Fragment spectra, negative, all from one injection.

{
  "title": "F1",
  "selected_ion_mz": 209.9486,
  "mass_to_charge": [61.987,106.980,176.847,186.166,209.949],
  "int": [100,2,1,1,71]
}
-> Reads as inorganic or metal-containing ion. (p = 0.65). RT 14.0 min. Collision energy 30.

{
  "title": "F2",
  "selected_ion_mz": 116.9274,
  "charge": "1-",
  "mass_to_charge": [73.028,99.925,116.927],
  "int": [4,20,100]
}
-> Reads as inorganic or metal-containing ion. A better scan would help confirm this. (p = 0.77). RT 14.0 min. Collision energy 30.

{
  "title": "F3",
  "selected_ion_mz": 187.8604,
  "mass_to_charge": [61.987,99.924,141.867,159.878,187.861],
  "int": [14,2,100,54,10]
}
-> Reads as inorganic or metal-containing ion. (p = 0.80). RT 14.0 min. Collision energy 30.

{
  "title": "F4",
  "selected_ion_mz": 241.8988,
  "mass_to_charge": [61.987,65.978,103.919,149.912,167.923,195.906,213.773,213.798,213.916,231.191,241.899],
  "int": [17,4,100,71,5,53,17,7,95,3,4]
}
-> Reads as inorganic or metal-containing ion. (p = 0.80). RT 14.0 min. Collision energy 30.

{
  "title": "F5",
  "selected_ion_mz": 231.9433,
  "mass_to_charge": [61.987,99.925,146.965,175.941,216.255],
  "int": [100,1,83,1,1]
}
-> Reads as inorganic or metal-containing ion. (p = 0.80). RT 13.9 min. Collision energy 30.

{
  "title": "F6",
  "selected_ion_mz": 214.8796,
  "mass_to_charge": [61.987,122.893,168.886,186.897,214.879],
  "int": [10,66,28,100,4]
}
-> Reads as inorganic or metal-containing ion. (p = 0.80). RT 13.9 min. Collision energy 30.

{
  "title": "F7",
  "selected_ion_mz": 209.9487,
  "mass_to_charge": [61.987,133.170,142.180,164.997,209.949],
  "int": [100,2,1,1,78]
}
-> Reads as inorganic or metal-containing ion. (p = 0.65). RT 14.0 min. Collision energy 30.

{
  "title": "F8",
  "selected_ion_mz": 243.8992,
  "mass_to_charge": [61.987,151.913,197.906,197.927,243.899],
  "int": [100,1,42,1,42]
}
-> Reads as inorganic or metal-containing ion. A better scan would help confirm this. (p = 0.77). RT 14.0 min. Collision energy 30.

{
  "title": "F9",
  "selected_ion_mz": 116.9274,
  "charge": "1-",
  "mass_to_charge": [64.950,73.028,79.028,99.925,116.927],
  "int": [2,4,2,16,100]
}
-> Reads as inorganic or metal-containing ion. A better scan would help confirm this. (p = 0.78). RT 13.9 min. Collision energy 30.

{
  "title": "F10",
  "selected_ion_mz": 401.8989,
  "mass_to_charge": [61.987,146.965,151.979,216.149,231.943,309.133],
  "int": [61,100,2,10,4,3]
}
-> Likely salt cluster ion: N5O15Na4-. (p = 0.97). RT 14.0 min. Collision energy 30.

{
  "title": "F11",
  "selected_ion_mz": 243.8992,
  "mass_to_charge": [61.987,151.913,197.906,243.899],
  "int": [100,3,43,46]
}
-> Reads as inorganic or metal-containing ion. A better scan would help confirm this. (p = 0.77). RT 13.9 min. Collision energy 30.

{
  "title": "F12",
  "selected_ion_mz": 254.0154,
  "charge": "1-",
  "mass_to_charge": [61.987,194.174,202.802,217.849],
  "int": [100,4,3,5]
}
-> Reads as inorganic or metal-containing ion. (p = 0.65). RT 14.0 min. Collision energy 30.

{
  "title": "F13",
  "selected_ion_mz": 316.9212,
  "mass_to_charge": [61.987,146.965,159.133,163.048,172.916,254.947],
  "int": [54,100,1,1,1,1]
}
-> Reads as inorganic or metal-containing ion. (p = 0.65). RT 13.9 min. Collision energy 30.

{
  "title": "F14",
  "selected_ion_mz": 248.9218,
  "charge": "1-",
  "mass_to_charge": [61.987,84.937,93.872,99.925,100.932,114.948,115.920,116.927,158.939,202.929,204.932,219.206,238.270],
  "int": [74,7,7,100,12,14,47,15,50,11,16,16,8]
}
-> Reads as inorganic or metal-containing ion. (p = 0.80). RT 13.9 min. Collision energy 30.

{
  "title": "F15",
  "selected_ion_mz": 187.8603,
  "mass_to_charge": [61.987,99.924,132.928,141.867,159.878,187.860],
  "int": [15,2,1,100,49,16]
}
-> Reads as inorganic or metal-containing ion. (p = 0.80). RT 14.0 min. Collision energy 30.

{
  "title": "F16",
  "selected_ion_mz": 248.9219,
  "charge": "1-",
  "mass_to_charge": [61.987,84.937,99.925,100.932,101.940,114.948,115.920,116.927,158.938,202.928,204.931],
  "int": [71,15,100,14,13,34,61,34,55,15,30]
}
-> Reads as inorganic or metal-containing ion. (p = 0.80). RT 14.0 min. Collision energy 30.

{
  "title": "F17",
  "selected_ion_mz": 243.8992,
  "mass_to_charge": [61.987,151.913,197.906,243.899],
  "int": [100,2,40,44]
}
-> Reads as inorganic or metal-containing ion. A better scan would help confirm this. (p = 0.77). RT 14.0 min. Collision energy 30.

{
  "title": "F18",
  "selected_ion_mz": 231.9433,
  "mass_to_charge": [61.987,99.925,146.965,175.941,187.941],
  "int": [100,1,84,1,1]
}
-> Reads as inorganic or metal-containing ion. (p = 0.80). RT 14.0 min. Collision energy 30.

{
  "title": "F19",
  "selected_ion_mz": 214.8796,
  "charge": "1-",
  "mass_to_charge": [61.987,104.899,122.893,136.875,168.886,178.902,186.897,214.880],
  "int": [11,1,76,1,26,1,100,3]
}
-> Reads as inorganic or metal-containing ion. (p = 0.80). RT 14.0 min. Collision energy 30.

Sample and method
Species: Arabidopsis thaliana
MS platform: Thermo Q Exactive HF hybrid Orbitrap
Material: plant tissue
Method: HILIC amide, negative mode
Study: Arabidopsis Nit1 knockout metabolomics
